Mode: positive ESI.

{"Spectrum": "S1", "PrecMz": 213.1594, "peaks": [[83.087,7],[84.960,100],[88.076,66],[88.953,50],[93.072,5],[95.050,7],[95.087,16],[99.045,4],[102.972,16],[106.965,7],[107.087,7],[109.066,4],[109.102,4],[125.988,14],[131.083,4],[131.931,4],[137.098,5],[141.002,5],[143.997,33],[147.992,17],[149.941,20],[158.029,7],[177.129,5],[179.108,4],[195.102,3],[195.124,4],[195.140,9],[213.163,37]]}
Ion formula probably C11H21N2O2+. This spectrum alone may not be enough to confirm it. Much of the strong signal is not assigned to this ion. tR 49 s.

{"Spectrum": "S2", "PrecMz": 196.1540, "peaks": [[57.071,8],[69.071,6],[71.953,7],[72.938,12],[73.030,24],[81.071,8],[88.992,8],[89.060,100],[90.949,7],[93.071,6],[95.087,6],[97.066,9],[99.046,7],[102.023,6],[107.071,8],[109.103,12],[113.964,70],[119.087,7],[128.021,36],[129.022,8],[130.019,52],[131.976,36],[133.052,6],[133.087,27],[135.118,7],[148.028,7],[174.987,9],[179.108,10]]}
Ion C8H22NO4+, likely [M+NH4]+ of C8H18O4; structure open. tR 40 s.

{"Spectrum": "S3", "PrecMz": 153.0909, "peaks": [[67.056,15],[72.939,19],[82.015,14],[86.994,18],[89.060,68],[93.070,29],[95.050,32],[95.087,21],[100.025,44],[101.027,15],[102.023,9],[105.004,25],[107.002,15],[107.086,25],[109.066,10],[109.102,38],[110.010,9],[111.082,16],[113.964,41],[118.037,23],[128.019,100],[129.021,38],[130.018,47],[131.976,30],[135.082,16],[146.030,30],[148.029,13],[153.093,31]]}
Mass differences fit CO2 to 109.102, CH2O2 to 107.086, C2H4O2 to 93.070. Ion C9H13O2+, likely [M+H]+ of C9H12O2; structure open. Much of the strong signal is not assigned to this ion. tR 37 s.

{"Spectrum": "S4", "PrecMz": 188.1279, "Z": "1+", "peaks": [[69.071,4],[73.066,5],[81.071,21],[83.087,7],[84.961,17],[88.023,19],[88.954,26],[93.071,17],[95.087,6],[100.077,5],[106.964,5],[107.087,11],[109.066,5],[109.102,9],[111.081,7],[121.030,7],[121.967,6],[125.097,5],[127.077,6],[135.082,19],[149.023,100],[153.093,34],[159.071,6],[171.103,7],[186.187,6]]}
Ion C9H18NO3+, likely [M+NH4]+ of C9H14O3; structure open. Much of the strong signal is not assigned to this ion. tR 49 s.

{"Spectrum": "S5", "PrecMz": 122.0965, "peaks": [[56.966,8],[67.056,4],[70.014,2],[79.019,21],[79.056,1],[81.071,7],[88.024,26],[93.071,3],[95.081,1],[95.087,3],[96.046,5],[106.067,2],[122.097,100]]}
Mass differences fit HCN to 95.087. The ion is C8H12N+. tR 39 s.

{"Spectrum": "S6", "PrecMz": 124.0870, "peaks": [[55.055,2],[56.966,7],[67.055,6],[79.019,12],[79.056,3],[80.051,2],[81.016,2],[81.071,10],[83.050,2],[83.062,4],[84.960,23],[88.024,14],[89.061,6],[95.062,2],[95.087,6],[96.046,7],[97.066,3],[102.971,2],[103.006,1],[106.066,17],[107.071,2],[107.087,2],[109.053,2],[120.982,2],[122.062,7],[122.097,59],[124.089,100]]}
Small ions: 83.062 C4H7N2+, 81.071 C6H9+, 67.055 C5H7+. tR 49 s.

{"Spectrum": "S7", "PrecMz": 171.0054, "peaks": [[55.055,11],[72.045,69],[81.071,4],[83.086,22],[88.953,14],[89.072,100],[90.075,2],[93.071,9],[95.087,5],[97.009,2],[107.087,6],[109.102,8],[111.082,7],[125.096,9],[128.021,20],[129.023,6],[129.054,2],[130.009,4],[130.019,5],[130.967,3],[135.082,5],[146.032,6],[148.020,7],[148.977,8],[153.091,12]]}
Unassigned. tR 49 s.

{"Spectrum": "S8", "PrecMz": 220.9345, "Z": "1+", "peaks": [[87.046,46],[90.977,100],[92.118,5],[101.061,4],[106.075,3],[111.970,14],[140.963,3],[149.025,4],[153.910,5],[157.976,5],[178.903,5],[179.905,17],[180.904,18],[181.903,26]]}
Likely inorganic or metal-containing ion. Estimated probability 0.80. tR 44 s.

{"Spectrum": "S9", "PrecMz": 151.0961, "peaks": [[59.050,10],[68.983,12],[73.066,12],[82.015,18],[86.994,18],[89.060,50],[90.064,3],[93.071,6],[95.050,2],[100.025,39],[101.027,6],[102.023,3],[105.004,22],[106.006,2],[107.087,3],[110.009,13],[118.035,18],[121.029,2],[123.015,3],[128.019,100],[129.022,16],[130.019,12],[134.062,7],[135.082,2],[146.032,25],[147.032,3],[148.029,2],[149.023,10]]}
The ion is C6H15O4+. Much of the strong signal is not assigned to this ion. tR 43 s.

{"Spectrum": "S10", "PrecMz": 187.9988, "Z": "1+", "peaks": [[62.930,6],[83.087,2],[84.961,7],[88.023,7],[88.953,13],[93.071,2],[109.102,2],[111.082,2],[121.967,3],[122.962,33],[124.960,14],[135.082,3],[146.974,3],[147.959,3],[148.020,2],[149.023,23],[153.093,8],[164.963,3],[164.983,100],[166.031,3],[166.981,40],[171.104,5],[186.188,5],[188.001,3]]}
Likely inorganic or metal-containing ion. Estimated probability 0.80. tR 44 s.

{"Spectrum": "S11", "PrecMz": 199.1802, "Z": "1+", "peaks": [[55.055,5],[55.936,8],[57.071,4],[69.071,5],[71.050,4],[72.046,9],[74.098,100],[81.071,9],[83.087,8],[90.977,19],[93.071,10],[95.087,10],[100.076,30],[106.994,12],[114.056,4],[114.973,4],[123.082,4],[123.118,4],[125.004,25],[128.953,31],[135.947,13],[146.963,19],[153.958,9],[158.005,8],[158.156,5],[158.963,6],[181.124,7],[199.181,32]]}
Ion C11H23N2O+, likely [M+H]+ of C11H22N2O; structure open. Class: Organic carbonic acids and derivatives. Estimated probability 0.90. tR 47 s.
Chance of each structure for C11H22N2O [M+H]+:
- 3-cyclohexyl-1,1-diethylurea, CCN(CC)C(=O)NC1CCCCC1 0.36
- something else 0.64

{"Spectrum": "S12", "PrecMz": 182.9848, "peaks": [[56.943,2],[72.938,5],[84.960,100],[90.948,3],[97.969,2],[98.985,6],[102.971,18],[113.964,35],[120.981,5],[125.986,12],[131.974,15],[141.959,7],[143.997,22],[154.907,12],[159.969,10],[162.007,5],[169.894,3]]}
Likely inorganic or metal-containing ion. This scan alone may not settle the call. Estimated probability 0.76. tR 42 s.

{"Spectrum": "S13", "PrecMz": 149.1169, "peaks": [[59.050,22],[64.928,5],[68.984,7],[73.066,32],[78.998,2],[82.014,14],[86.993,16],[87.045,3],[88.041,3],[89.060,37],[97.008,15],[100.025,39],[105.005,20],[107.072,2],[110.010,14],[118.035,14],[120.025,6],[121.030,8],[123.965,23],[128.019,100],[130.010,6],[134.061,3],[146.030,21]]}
Ion C7H17O3+, likely [M+H]+ of C7H16O3; structure open. Much of the strong signal is not assigned to this ion. tR 43 s.

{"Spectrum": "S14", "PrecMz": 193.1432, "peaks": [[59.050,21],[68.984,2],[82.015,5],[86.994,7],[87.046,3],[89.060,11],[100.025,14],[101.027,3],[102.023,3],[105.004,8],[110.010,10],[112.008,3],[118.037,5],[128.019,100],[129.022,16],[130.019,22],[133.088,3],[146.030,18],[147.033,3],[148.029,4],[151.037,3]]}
Small ions: 89.060 C4H9O2+, 59.050 C3H7O+. tR 47 s.

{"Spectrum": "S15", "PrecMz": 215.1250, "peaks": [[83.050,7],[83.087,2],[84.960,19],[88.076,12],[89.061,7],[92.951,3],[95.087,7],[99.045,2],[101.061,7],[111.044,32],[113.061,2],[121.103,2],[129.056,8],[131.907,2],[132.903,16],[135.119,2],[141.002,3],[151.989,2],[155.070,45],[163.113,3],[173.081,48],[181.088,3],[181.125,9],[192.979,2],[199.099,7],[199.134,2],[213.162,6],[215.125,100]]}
Small ions: 89.061 C4H9O2+. tR 44 s.

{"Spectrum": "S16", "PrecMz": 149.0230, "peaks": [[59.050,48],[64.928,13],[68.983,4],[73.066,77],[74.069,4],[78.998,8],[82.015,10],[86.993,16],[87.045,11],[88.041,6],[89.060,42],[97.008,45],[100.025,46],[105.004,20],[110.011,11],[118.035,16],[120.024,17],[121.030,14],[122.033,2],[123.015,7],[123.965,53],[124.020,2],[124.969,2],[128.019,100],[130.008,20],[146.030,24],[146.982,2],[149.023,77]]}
Ion formula probably C8H5O3+. This spectrum alone may not be enough to confirm it. Much of the strong signal is not assigned to this ion. tR 40 s.

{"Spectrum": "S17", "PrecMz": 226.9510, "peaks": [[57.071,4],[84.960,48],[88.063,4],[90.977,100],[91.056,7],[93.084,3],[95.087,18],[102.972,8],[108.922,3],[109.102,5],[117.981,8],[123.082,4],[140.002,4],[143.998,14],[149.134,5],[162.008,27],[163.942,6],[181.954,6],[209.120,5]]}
Likely inorganic or metal-containing ion. Estimated probability 0.80. tR 39 s.

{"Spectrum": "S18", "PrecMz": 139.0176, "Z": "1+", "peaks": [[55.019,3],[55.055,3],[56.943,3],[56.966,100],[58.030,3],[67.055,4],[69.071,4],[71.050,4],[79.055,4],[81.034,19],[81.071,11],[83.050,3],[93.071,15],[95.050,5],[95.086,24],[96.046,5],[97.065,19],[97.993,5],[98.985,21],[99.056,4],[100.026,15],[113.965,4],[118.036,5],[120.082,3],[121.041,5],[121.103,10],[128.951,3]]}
Likely calcium adduct ion: CaC4H7N2O+. Estimated probability 0.79. tR 41 s.

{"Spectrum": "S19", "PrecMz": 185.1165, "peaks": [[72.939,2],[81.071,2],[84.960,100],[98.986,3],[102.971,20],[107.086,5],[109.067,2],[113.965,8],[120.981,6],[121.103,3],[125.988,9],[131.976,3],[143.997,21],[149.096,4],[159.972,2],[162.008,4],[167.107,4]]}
The ion is C10H17O3+. This scan alone may not settle the call. Much of the strong signal is not assigned to this ion. tR 37 s.

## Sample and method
Species named by the depositors: Law enforcement seizures, Powder
Study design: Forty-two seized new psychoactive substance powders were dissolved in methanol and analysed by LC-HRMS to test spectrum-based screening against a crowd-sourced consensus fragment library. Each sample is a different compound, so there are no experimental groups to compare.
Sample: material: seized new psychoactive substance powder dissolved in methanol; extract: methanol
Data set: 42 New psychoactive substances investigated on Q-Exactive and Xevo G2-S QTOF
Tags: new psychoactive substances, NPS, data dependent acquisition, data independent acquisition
